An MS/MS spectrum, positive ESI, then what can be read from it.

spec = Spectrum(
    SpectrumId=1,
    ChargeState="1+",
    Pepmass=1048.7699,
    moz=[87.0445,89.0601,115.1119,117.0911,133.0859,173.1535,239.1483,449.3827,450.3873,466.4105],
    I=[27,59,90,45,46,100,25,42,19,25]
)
Small ions: 117.0911 C6H13O2+, 115.1119 C7H15O+, 89.0601 C4H9O2+. RT = 375 s

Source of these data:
Source given for the study: environmental samples
Acquired on: Q Exactive
Preparation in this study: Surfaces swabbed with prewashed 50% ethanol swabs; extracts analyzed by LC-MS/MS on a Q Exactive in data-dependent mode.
Setting: roommates apartment
Extract: 50% ethanol swab
Material: surface swab
Study: MS Human Habitat Group 4
